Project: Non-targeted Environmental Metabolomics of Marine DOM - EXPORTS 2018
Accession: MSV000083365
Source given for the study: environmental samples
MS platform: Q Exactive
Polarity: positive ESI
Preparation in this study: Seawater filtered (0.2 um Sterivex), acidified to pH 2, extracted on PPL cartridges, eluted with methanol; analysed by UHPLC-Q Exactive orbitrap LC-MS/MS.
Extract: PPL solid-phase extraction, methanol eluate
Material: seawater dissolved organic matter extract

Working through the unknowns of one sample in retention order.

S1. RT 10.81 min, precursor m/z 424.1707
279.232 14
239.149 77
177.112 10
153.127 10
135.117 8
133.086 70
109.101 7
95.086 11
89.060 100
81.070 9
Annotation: Candidate ion formulas, none certain: C19H26N3O8+ (95% of fragment height). By mass alone: 153.127 C10H17O+, 135.117 C10H15+, 133.086 C6H13O3+, 109.101 C8H13+, 95.086 C7H11+, 89.060 C4H9O2+, 81.070 C6H9+.

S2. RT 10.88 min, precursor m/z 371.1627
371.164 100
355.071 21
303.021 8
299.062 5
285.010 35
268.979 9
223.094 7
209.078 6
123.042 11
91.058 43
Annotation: Likely siloxane background ion.

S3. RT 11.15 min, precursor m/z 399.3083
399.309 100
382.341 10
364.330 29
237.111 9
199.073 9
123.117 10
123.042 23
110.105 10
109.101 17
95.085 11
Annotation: Ion C21H44NaO5+, likely [M+Na]+ of C21H44O5; structure open. Class: Organooxygen compounds. This ion alone may not settle the call.
Peaks:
95.085: C7H11+
109.101: C8H13+
123.117: C9H15+
399.309: C21H44NaO5+ (precursor)

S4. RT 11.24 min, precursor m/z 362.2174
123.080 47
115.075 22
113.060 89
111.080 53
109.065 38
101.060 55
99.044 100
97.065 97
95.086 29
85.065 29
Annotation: Ion C17H32NO7+, likely [M+NH4]+ of C17H28O7; structure open.
Peaks:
85.065: C5H9O+
95.086: C7H11+
97.065: C6H9O+
99.044: C5H7O2+
101.060: C5H9O2+
109.065: C7H9O+
111.080: C7H11O+
113.060: C6H9O2+
115.075: C6H11O2+

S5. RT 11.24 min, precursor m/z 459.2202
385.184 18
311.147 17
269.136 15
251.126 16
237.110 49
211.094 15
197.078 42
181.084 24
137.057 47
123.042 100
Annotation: Reads as magnesium adduct ion (MgC16H38N3O8Cl+).

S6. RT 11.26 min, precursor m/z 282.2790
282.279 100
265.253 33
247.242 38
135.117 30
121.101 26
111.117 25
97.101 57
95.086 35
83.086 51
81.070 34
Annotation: A weak lead: FA 18:1 amide, C18H35NO, [M+H]+.
Peaks:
81.070: C6H9+
83.086: C6H11+
95.086: C7H11+
97.101: C7H13+
111.117: C8H15+
121.101: C9H13+
135.117: C10H15+
247.242: C18H31+
265.253: C18H33O+
282.279: C18H36NO+ (precursor)

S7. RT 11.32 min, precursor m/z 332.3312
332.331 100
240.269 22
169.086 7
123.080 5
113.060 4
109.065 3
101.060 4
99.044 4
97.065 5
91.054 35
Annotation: Likely Benzyl-dimethyl-tetradecylammonium, CCCCCCCCCCCCCC[N+](C)(C)Cc1ccccc1 or a close isomer (C23H42N, [M]+). Class: Benzene and substituted derivatives.
Structure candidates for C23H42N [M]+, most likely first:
Benzyl-dimethyl-tetradecylammonium, CCCCCCCCCCCCCC[N+](C)(C)Cc1ccccc1, p=0.77
other, p=0.23
Peaks:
91.054: C7H7+
240.269: C16H34N+
332.331: C23H42N+ (precursor)

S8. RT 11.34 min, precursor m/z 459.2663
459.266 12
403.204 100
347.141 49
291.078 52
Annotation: Best ion formula, uncertain: C27H40O4P+.
Peaks:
291.078: C15H16O4P+
347.141: C19H24O4P+
403.204: C23H32O4P+
459.266: C27H40O4P+ (precursor)

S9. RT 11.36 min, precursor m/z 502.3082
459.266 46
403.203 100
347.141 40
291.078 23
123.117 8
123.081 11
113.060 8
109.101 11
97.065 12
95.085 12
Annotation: Candidate ion formulas, none certain: C29H45NO4P+ (97% of fragment height). By mass alone: 123.117 C9H15+, 113.060 C6H9O2+, 109.101 C8H13+, 97.065 C6H9O+, 95.085 C7H11+.

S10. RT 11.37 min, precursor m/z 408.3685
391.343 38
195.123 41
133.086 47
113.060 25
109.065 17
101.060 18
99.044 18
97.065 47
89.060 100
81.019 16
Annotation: Ion C22H50NO5+, likely [M+NH4]+ of C22H46O5; structure open.
Structure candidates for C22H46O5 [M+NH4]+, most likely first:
2-[2-[2-(2-tetradecoxyethoxy)ethoxy]ethoxy]ethanol, CCCCCCCCCCCCCCOCCOCCOCCOCCO, p=0.29
1-[2-[2-(2-hydroxyethoxy)ethoxy]ethoxy]hexadecan-2-ol, CCCCCCCCCCCCCCC(O)COCCOCCOCCO, p=0.03
other, p=0.68
Peaks:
81.019: CH5O4+
97.065: C6H9O+
99.044: C5H7O2+
101.060: C5H9O2+
109.065: C7H9O+
113.060: C6H9O2+
195.123: C8H19O5+
391.343: C22H47O5+

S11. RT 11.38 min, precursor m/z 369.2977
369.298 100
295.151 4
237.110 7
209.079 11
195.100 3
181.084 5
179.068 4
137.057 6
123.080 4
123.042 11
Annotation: Best ion formula, uncertain: C20H42NaO4+. This ion alone may not settle the call.

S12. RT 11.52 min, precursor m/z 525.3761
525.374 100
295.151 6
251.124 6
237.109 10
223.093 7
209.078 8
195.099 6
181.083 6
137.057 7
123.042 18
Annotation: Unknown.

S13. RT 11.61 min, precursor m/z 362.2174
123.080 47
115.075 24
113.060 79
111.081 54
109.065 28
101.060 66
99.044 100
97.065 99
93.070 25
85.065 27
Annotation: Ion C17H32NO7+, likely [M+NH4]+ of C17H28O7; structure open.
Peaks:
85.065: C5H9O+
93.070: C7H9+
97.065: C6H9O+
99.044: C5H7O2+
101.060: C5H9O2+
109.065: C7H9O+
111.081: C7H11O+
113.060: C6H9O2+
115.075: C6H11O2+

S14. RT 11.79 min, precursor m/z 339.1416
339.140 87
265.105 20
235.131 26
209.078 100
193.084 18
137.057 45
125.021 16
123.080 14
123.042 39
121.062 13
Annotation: Ion C15H24NaO7+, likely [M+Na]+ of C15H24O7; structure open.
Peaks:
121.062: C6H10NaO+
123.042: C5H8NaO2+
125.021: C4H6NaO3+
137.057: C6H10NaO2+
193.084: C9H14NaO3+
209.078: C9H14NaO4+
235.131: C12H20NaO3+
265.105: C12H18NaO5+
339.140: C15H24NaO7+ (precursor)

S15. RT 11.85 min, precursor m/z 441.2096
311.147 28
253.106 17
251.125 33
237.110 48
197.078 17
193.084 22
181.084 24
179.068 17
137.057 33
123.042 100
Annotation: Ion C20H34NaO9+, likely [M+Na]+ of C20H34O9; structure open.
Peaks:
123.042: C5H8NaO2+
137.057: C6H10NaO2+
179.068: C8H12NaO3+
181.084: C8H14NaO3+
193.084: C9H14NaO3+
197.078: C8H14NaO4+
237.110: C11H18NaO4+
251.125: C12H20NaO4+
253.106: C11H18NaO5+
311.147: C14H24NaO6+
